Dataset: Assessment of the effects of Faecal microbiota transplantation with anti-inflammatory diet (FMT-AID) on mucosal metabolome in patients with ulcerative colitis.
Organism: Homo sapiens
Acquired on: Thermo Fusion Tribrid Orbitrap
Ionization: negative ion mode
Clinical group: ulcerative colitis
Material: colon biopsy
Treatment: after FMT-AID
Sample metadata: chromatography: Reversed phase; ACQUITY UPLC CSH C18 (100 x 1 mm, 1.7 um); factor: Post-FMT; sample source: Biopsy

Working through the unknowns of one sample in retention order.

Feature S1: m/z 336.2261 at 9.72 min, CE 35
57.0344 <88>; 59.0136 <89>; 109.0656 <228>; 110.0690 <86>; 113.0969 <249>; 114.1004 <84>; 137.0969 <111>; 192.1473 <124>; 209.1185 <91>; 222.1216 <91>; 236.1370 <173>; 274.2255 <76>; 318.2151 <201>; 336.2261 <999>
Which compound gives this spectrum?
Likely formula C20H32O4 ([M-H]-, ion C20H31O4-). Class: Fatty Acyls. What was isolated is the M+1 isotope of that ion.

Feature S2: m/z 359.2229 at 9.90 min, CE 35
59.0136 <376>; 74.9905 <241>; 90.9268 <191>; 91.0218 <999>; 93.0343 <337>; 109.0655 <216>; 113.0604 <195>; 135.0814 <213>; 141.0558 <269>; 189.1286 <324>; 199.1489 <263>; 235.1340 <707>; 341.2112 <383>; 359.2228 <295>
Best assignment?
Ion formula probably C22H31O4-.
Fragment ions: 359.2228 precursor; 341.2112 C22H29O3-; 235.1340 C14H19O3-; 199.1489 C15H19-; 189.1286 C13H17O-; 141.0558 C7H9O3-; 135.0814 C9H11O-; 113.0604 C6H9O2-; 109.0655 C7H9O-; 93.0343 C6H5O-; 59.0136 C2H3O2-

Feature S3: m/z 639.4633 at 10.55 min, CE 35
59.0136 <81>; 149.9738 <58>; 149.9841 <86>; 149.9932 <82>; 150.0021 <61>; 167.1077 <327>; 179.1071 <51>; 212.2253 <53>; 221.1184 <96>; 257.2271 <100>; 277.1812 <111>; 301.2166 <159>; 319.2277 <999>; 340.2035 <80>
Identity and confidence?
Ion formula probably C40H63O6-.
Fragment ions: 319.2277 C20H31O3-; 301.2166 C20H29O2-; 277.1812 C17H25O3-; 257.2271 C19H29-; 221.1184 C13H17O3-; 179.1071 C11H15O2-; 167.1077 C10H15O2-; 59.0136 C2H3O2-

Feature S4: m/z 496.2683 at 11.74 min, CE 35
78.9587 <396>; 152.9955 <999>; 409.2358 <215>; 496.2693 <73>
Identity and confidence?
Likely the lipid LPS 16:0 (C22H44NO9P, [M-H]-).
Fragment ions: 496.2693 precursor; 409.2358 C19H38O7P-; 152.9955 C3H6O5P-; 78.9587 O3P-

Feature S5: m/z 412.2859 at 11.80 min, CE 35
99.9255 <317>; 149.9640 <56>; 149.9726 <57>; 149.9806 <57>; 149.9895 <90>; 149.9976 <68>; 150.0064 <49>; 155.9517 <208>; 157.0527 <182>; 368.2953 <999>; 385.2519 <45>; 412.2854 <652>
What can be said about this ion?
The ion is C26H38NO3-. This scan alone may not settle the call.
Fragment ions: 412.2854 precursor; 368.2953 C25H38NO-; 157.0527 C10H7NO-•
Chance of each structure for C26H39NO3 [M-H]-: CC(C)N(C(=O)C1CCC2C3CC=C4C=C(C(=O)O)CCC4C3CCC12C)C(C)C, p=0.12; CC(C)N(C(=O)C1CCC2C3CCC4=C(CCC(C(=O)O)=C4)C3CCC12C)C(C)C, p=0.08; CC(C)CC(NC(=O)C1(C)CCCC2(C)c3ccc(C(C)C)cc3CCC12)C(=O)O, p=0.05; not listed, p=0.75

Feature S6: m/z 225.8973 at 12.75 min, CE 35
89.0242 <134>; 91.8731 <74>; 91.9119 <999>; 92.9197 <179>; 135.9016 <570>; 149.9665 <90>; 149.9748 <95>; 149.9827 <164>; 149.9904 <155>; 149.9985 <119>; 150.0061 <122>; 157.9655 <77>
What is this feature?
Reads as inorganic or metal-containing ion.
